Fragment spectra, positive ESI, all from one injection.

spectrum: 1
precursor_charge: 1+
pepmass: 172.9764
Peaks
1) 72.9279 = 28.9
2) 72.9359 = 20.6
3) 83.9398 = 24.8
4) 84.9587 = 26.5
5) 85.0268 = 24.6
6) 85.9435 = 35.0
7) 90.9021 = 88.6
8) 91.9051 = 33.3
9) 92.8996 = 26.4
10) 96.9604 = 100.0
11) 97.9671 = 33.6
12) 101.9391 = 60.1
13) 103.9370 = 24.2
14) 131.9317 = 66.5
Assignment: Likely inorganic or metal-containing ion. Estimated probability 0.65. RT 4.7 min.

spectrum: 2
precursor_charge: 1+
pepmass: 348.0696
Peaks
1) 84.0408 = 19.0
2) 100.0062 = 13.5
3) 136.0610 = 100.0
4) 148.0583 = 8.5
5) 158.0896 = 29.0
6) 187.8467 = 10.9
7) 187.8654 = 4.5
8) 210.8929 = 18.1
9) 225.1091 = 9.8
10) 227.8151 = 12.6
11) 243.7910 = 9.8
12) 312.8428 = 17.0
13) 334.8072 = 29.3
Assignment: Ion formula probably C10H15N5O7P+. A better scan would help confirm this. RT 4.6 min.

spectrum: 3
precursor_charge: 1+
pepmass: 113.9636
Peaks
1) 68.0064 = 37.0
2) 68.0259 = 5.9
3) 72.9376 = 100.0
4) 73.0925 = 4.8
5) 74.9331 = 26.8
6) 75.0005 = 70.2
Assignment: Likely inorganic or metal-containing ion. Estimated probability 0.80. RT 4.8 min.

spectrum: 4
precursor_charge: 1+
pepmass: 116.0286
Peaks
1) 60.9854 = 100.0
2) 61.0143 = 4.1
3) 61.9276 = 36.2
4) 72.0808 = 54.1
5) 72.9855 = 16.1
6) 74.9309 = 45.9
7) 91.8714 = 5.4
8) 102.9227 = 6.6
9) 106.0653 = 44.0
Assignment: Not annotated. RT 4.8 min.

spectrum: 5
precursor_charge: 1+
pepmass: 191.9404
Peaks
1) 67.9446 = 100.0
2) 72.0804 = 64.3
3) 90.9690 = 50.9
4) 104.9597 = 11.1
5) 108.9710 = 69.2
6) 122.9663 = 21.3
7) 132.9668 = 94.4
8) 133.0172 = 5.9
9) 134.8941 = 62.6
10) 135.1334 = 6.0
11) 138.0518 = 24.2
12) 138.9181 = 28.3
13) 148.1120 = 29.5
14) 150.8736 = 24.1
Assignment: Likely inorganic or metal-containing ion. Estimated probability 0.65. RT 4.7 min.

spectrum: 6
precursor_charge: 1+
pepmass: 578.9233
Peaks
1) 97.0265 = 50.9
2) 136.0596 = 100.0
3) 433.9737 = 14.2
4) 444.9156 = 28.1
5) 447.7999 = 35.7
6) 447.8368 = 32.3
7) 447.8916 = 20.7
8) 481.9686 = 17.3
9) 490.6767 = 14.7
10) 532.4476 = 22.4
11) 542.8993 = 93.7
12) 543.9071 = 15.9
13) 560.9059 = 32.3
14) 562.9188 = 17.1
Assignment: Likely inorganic or metal-containing ion. Estimated probability 0.65. RT 4.3 min.

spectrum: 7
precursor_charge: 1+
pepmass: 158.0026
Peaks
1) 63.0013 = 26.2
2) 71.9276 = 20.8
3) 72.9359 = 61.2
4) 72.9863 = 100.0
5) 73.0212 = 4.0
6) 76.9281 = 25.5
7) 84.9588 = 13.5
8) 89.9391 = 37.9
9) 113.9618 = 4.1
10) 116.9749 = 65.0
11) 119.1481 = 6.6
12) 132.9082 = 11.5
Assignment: Likely inorganic or metal-containing ion. Estimated probability 0.80. RT 4.7 min.

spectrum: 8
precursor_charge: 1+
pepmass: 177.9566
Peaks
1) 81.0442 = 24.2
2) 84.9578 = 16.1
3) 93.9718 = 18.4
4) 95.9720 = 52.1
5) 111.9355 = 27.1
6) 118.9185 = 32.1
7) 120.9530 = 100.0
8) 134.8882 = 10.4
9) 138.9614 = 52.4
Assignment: Likely inorganic or metal-containing ion. Estimated probability 0.80. RT 4.5 min.

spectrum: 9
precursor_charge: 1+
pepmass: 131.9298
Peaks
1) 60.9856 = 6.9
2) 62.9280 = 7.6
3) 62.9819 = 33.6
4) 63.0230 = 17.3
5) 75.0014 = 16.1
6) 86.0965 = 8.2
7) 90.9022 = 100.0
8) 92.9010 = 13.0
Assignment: Likely inorganic or metal-containing ion. Estimated probability 0.80. RT 4.5 min.

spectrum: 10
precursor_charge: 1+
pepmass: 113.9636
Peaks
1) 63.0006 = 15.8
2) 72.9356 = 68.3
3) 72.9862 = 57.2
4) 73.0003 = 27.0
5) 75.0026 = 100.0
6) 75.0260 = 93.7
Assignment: Likely inorganic or metal-containing ion. A better scan would help confirm this. Estimated probability 0.62. RT 4.3 min.

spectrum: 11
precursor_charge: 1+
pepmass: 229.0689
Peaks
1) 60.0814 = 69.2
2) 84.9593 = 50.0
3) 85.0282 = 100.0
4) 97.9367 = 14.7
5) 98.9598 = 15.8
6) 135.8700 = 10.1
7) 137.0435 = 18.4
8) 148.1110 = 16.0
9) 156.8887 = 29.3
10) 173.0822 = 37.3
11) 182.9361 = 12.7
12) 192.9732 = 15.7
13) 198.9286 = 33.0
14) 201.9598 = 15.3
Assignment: No confident match or formula. RT 4.7 min.

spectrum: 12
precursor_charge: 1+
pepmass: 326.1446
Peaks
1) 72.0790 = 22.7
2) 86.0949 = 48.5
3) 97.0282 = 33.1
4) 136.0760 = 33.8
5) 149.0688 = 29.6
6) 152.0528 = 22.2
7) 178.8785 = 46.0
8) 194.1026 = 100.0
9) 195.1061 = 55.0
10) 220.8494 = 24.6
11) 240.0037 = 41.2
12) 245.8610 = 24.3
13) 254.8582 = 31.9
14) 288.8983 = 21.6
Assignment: Composition C13H20N5O5+; not identified further. A better scan would help confirm this. Some main peaks are unassigned, so the spectrum may be mixed. RT 4.5 min.

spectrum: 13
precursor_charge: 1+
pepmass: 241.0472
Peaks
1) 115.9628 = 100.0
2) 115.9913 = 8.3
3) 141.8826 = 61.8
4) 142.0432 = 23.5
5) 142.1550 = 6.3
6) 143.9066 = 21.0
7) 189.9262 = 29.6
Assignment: Likely inorganic or metal-containing ion. Estimated probability 0.65. RT 4.6 min.

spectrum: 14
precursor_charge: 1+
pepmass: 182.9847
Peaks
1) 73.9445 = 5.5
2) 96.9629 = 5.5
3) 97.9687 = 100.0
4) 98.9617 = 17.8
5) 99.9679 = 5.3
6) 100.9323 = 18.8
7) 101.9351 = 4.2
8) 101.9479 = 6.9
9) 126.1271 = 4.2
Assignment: Likely inorganic or metal-containing ion. Estimated probability 0.80. RT 4.6 min.

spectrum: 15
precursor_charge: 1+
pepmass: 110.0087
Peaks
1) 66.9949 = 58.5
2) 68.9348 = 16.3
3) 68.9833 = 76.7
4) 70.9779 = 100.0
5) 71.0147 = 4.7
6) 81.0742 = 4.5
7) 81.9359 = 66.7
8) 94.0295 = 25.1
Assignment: Likely inorganic or metal-containing ion. A better scan would help confirm this. Estimated probability 0.78. RT 4.7 min.

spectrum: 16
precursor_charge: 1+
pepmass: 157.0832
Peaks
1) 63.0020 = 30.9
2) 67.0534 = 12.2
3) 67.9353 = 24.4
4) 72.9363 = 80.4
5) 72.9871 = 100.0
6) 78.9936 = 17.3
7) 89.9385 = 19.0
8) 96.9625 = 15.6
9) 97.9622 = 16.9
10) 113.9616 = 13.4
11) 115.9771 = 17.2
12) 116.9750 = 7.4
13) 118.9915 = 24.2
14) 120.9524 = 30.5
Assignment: Likely inorganic or metal-containing ion. A better scan would help confirm this. Estimated probability 0.78. RT 4.8 min.

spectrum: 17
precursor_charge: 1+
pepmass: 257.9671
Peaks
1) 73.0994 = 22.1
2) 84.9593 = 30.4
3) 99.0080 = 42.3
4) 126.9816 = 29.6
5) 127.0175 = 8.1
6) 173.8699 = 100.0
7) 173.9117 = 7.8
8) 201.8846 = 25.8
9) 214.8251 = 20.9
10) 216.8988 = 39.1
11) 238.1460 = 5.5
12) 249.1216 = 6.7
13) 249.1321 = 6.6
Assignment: Likely inorganic or metal-containing ion. Estimated probability 0.65. RT 4.3 min.

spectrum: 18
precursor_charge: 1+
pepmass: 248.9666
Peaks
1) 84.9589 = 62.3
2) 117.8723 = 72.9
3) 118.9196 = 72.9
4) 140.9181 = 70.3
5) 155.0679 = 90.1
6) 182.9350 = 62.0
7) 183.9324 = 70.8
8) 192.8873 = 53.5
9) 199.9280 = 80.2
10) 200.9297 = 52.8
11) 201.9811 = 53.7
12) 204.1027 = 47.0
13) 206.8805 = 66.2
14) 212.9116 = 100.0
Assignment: Likely inorganic or metal-containing ion. Estimated probability 0.65. RT 4.5 min.

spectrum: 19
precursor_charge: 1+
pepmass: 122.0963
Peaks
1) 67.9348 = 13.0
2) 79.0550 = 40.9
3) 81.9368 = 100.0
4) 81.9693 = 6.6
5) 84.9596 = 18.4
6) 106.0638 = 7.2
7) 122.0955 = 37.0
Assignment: Composition C8H12N+; not identified further. Some main peaks are unassigned, so the spectrum may be mixed. RT 4.5 min.

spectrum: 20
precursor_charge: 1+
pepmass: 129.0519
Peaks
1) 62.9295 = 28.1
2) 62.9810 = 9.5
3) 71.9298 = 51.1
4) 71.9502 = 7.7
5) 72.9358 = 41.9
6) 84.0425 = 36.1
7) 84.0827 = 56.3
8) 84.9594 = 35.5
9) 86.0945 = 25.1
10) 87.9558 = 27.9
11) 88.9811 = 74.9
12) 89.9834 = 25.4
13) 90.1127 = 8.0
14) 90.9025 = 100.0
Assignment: Likely inorganic or metal-containing ion. A better scan would help confirm this. Estimated probability 0.78. RT 4.7 min.

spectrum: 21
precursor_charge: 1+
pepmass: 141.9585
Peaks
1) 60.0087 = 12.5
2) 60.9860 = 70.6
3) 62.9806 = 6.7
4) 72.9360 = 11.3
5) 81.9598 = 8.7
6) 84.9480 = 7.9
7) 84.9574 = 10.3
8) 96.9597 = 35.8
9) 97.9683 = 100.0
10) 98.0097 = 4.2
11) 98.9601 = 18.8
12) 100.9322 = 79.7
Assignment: Likely inorganic or metal-containing ion. Estimated probability 0.80. RT 4.6 min.

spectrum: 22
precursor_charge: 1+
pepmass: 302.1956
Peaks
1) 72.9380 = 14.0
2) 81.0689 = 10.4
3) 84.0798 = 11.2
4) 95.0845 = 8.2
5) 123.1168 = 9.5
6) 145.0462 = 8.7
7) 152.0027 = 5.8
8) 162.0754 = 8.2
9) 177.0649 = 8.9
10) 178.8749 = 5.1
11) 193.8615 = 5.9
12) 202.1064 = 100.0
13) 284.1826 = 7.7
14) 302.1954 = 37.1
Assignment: Likely formula C15H27NO5 ([M+H]+, ion C15H28NO5+). Estimated probability 0.75. RT 4.3 min.
Annotated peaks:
- m/z 81.0689 C6H9+
- m/z 84.0798 C5H10N+
- m/z 95.0845 C7H11+
- m/z 123.1168 C9H15+
- m/z 162.0754 C6H12NO4+
- m/z 202.1064 C9H16NO4+
- m/z 302.1954 precursor
Possible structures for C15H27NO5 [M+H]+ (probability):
- CC1(C)CC(O)CC(C)(C)N1CCOC(=O)CCC(=O)O, p=19%
- CC1(C)CC(O)CC(C)(C)N1CCOC(=O)CCOC=O, p=7%
- not listed, p=74%

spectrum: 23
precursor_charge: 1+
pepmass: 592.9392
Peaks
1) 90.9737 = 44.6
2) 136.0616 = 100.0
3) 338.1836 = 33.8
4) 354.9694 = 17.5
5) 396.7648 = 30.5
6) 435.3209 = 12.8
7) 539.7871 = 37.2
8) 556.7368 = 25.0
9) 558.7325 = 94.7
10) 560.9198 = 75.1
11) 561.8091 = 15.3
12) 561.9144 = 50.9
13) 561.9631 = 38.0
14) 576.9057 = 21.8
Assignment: Likely inorganic or metal-containing ion. Estimated probability 0.65. RT 4.7 min.

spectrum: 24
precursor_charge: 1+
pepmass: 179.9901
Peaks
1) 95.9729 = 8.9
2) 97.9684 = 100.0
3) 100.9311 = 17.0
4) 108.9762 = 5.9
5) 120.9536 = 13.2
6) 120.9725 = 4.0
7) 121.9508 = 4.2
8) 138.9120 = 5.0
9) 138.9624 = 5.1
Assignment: Likely inorganic or metal-containing ion. Estimated probability 0.80. RT 4.8 min.

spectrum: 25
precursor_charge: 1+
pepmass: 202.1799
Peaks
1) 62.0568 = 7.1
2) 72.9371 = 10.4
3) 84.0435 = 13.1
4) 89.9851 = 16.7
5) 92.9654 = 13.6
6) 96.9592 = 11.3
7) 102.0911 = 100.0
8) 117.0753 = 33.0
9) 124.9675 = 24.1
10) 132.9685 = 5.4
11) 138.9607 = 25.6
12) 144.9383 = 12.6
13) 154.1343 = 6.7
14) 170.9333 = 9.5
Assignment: [M+H]+ of C11H23NO2, probably 4-Hydroxy-1-(2-hydroxyethyl)-2,2,6,6-tetramethylpiperidine, CC1(C)CC(O)CC(C)(C)N1CCO. Some main peaks are unassigned, so the spectrum may be mixed. RT 4.6 min.

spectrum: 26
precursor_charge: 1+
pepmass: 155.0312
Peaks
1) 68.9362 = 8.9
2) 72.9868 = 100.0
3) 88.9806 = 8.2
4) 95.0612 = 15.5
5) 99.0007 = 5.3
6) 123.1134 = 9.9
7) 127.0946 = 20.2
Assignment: Likely inorganic or metal-containing ion. A better scan would help confirm this. Estimated probability 0.78. RT 4.8 min.

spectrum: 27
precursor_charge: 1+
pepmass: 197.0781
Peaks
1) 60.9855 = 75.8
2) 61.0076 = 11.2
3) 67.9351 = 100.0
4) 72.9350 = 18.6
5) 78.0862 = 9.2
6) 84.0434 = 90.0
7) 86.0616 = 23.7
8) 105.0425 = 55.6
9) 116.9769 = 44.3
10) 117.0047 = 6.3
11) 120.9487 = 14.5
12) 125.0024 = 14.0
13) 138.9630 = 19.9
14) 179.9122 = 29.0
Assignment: Unassigned. RT 4.4 min.

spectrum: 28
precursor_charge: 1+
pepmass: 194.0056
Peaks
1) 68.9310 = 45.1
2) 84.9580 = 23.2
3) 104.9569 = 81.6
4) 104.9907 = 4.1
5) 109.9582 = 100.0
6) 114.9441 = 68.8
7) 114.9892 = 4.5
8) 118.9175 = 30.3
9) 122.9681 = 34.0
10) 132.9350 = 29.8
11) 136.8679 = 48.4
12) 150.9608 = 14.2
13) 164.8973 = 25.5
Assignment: Likely inorganic or metal-containing ion. Estimated probability 0.65. RT 4.2 min.

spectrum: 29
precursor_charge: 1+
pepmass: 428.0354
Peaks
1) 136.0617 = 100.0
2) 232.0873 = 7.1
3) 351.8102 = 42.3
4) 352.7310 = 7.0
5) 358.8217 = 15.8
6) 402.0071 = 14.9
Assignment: Tentatively Adenosine 3',5'-diphosphate, Nc1ncnc2c1ncn2C1OC(COP(=O)(O)O)C(OP(=O)(O)O)C1O or a related isomer (C10H15N5O10P2, [M+H]+). Likely class: Purine nucleotides. Estimated probability 0.65. RT 4.3 min.
Annotated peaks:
- m/z 136.0617 C5H6N5+
Possible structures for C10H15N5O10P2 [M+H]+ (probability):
- Adenosine 5'-diphosphate, Nc1ncnc2c1ncn2C1OC(COP(=O)(O)OP(=O)(O)O)C(O)C1O, p=23%
- Adenosine 3',5'-diphosphate, Nc1ncnc2c1ncn2C1OC(COP(=O)(O)O)C(OP(=O)(O)O)C1O, p=7%
- adenosine-2'-5'-diphosphate, Nc1ncnc2c1ncn2C1OC(COP(=O)(O)O)C(O)C1OP(=O)(O)O, p=5%
- not listed, p=65%

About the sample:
Organism: Homo sapiens
MS platform: 6540 Q-TOF LC/MS
This injection: time: 16 h; treatment: unstimulated control; material: MAIT cells (CD161+ TCR Va7.2+), intracellular extract
Dataset: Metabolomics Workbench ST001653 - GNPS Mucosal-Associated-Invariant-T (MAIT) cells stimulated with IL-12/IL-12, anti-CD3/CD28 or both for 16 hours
